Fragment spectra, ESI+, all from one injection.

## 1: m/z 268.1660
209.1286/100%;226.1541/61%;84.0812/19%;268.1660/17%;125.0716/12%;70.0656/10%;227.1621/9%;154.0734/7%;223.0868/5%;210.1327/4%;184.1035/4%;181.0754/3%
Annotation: By mass alone: 125.0716 C6H9N2O+, 84.0812 C5H10N+, 70.0656 C4H8N+. Often a marker: 84.0812 (lysine or pipecolate immonium); isomers are possible. Formula: undetermined. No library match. Retention 2.6 min.

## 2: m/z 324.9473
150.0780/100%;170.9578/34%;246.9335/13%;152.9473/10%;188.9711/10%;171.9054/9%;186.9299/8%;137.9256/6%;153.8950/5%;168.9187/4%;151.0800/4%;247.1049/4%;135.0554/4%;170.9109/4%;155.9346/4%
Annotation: Reads as inorganic or metal-containing ion. Retention 2.6 min.

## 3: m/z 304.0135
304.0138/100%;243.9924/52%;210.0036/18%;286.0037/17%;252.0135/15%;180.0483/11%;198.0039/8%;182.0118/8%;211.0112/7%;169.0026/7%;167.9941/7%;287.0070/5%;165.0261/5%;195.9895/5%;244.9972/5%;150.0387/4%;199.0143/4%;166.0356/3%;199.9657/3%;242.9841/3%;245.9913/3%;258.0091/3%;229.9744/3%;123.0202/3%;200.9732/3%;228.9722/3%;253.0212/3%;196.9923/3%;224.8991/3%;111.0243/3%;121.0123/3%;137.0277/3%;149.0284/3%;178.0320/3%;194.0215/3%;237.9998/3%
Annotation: Ion C11H14NO3S3+, likely [M+H]+ of C11H13NO3S3; structure open. Retention 5.6 min.
Annotated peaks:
- 304.0138 C11H14NO3S3+ (precursor)
- 286.0037 C11H12NO2S3+ (H2O lost)
- 258.0091 C10H12NOS3+ (CH2O2 lost)
- 243.9924 C9H10NOS3+ (C2H4O2 lost)
- 237.9998 C10H8NO2S2+ (CH6OS lost)
- 199.9657 C7H6NS3+ (C4H8O3 lost)
- 195.9895 C8H6NOS2+ (C3H8O2S lost)
- 180.0483 C9H10NOS+ (C2H4O2S2 lost)
- 178.0320 C9H8NOS+ (C2H6O2S2 lost)
- 169.0026 C7H7NS2+•
- 167.9941 C7H6NS2+ (C4H8O3S lost)
- 150.0387 C8H8NS+ (C3H6O3S2 lost)
- 149.0284 C5H9O3S+ (C6H5NS2 lost)
- 137.0277 C4H9O3S+ (C7H5NS2 lost)

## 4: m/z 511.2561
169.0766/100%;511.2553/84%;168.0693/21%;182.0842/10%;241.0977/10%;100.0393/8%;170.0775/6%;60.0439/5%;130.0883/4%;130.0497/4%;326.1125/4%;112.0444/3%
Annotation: By mass alone: 100.0393 C4H6NO2+, 60.0439 C2H6NO+. Formula: undetermined. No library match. Retention 5.7 min.

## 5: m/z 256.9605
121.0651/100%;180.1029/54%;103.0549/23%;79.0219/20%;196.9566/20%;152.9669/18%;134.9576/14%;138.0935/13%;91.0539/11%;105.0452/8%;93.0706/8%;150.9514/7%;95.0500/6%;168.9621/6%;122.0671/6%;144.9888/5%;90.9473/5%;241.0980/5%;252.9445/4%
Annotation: Formula: undetermined. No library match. Retention 3.5 min.

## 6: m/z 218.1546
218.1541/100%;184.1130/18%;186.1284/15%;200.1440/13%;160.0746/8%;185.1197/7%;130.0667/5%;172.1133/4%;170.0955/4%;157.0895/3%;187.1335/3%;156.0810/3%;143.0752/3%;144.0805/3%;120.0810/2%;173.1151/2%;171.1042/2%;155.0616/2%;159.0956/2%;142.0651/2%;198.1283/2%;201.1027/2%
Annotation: Best ion formula, uncertain: C14H20NO+. The call may need more than this one scan. Retention 3.9 min.
Annotated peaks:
- 218.1541 C14H20NO+ (precursor)
- 200.1440 C14H18N+ (H2O lost)
- 186.1284 C13H16N+ (CH4O lost)
- 184.1130 C13H14N+ (CH6O lost)
- 172.1133 C12H14N+ (C2H6O lost)
- 171.1042 C12H13N+•
- 157.0895 C11H11N+•
- 156.0810 C11H10N+ (C3H10O lost)
- 130.0667 C9H8N+ (C5H12O lost)
- 120.0810 C8H10N+ (C6H10O lost)

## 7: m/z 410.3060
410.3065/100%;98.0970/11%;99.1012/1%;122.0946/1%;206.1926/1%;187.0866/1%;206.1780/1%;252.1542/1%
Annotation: Best ion formula, uncertain: C27H40NO2+. Retention 5.4 min.
Chance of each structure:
- CC12CCC(=O)C=C1CCC1C2CCC2(C)C(OC(=O)CCN3CCCCC3)CCC12 as [M+H-H2O]+, p=12%
- CC1CCC(C2=COC3CC4C5CCC6=CC(=O)CCC6(C)C5CCC4(C)C23)NC1 as [M+H]+, p=4%
- 1-[9-(4-phenylmethoxyphenoxy)nonyl]piperidine, c1ccc(COc2ccc(OCCCCCCCCCN3CCCCC3)cc2)cc1 as [M+H]+, p=3%
- none of these, p=81%
Annotated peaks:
- 410.3065 C27H40NO2+ (precursor)
- 98.0970 C6H12N+

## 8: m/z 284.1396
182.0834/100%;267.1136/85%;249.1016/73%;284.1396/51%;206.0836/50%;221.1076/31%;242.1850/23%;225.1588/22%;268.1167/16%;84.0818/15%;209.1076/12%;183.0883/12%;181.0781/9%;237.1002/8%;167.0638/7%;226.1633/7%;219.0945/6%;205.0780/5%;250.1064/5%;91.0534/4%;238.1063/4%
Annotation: Best ion formula, uncertain: C16H18N3O2+. This ion alone may not settle the call. Retention 4.1 min.

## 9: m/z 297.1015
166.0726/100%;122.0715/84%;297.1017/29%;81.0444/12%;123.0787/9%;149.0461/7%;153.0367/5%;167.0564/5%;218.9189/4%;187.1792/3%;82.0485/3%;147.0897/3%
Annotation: By mass alone: 122.0715 C6H8N3+, 81.0444 C4H5N2+. Formula: undetermined. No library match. Retention 0.9 min.

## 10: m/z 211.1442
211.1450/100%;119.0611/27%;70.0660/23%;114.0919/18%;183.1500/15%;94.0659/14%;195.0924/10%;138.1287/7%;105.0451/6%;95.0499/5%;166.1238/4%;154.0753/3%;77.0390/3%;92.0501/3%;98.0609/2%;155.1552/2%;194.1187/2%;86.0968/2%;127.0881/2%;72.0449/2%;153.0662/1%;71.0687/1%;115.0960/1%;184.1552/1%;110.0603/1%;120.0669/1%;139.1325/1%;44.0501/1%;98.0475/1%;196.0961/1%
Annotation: Composition C11H19N2O2+; not identified further. Retention 4.3 min.
Annotated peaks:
- 211.1450 C11H19N2O2+ (precursor)
- 194.1187 C11H16NO2+ (NH3 lost)
- 183.1500 C10H19N2O+ (CO lost)
- 166.1238 C10H16NO+ (CH3NO lost)
- 155.1552 C9H19N2+ (C2O2 lost)
- 154.0753 C7H10N2O2+•
- 153.0662 C7H9N2O2+ (C4H10 lost)
- 138.1287 C9H16N+ (C2H3NO2 lost)
- 127.0881 C6H11N2O+ (C5H8O lost)
- 114.0919 C6H12NO+ (C5H7NO lost)
- 105.0451 C6H5N2+ (C5H14O2 lost)
- 98.0609 C5H8NO+ (C6H11NO lost)
- 95.0499 C6H7O+ (C5H12N2O lost)
- 94.0659 C6H8N+ (C5H11NO2 lost)
- 92.0501 C6H6N+ (C5H13NO2 lost)
- 86.0968 C5H12N+ (C6H7NO2 lost)
- 77.0390 C6H5+ (C5H14N2O2 lost)
- 72.0449 C3H6NO+ (C8H13NO lost)
- 70.0660 C4H8N+ (C7H11NO2 lost)

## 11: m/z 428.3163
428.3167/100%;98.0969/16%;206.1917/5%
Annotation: Ion C27H42NO3+, likely [M+H]+ of C27H41NO3; structure open. Retention 5.3 min.
Chance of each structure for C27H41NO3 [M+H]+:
- Peimisine, CC1=C2CC3C(CC(=O)C4CC(O)CCC43C)C2CCC12OC1CC(C)CNC1C2C, p=12%
- CC1CCC2C(C)C3CCC4(O)C(CC5C4CC(=O)C4CC(=O)CCC45C)C3CN2C1, p=5%
- none of these, p=83%
Annotated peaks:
- 428.3167 C27H42NO3+ (precursor)
- 206.1917 C14H24N+
- 98.0969 C6H12N+

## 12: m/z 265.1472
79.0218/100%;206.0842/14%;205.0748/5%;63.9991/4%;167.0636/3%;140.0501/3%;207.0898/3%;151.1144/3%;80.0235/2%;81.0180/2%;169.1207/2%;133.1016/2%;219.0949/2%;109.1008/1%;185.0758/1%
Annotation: Tentative formulas, best first: C12H25O4S+ 0.30. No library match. Retention 5.1 min.

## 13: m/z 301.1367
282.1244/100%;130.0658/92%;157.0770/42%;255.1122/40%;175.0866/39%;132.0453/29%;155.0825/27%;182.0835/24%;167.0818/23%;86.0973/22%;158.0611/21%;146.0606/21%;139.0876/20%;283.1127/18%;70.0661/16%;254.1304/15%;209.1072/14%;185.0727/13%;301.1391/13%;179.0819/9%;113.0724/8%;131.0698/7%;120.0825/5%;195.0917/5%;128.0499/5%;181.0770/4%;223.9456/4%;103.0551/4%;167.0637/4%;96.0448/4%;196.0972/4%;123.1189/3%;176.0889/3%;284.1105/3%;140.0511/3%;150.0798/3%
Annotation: By mass alone: 157.0770 C10H9N2+, 139.0876 C7H11N2O+, 130.0658 C9H8N+, 86.0973 C5H12N+, 70.0661 C4H8N+. Often a marker: 130.0658 (indole methylene), 86.0973 (leucine or isoleucine immonium), 70.0661 (proline immonium); isomers are possible. Formula: undetermined. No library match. Retention 4.0 min.

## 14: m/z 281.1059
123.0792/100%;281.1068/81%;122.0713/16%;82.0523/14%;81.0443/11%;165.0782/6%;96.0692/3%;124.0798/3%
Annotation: Tentatively Cc1ncc(Cn2c(C)c(CCO)sc2=O)c(N)n1 (C12H16N4O2S, [M+H]+). Retention 1.4 min.
Chance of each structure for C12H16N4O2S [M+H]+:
- Cc1ncc(Cn2c(C)c(CCO)sc2=O)c(N)n1, p=66%
- none of these, p=34%
Annotated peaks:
- 281.1068 C12H17N4O2S+ (precursor)
- 165.0782 C7H9N4O+ (C5H8OS lost)
- 123.0792 C6H9N3+•
- 122.0713 C6H8N3+ (C6H9NO2S lost)
- 81.0443 C4H5N2+

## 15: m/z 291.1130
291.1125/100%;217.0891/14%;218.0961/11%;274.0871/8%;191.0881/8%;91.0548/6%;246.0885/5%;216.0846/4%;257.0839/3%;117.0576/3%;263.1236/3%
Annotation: Precursor loses NH3 to 274.0871. By mass alone: 91.0548 C7H7+. Often a marker: 91.0548 (benzyl or tropylium); isomers are possible. Tentative formulas, best first: C10H19N4O4S+ 0.22. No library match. Retention 5.4 min.

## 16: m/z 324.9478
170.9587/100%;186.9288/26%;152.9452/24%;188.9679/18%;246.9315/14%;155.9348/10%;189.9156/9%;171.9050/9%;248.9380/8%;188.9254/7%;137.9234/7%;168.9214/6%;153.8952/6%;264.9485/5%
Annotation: Reads as inorganic or metal-containing ion. Retention 4.2 min.

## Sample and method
Source: Streptomyces sp. BRA-346
Acquired on: ESI-qQTOF Impact II
Run details: treatment: sodium butyrate; method: positive mode UPLC-MS/MS; dose: 50 uM; extract: ethyl acetate crude extract
Data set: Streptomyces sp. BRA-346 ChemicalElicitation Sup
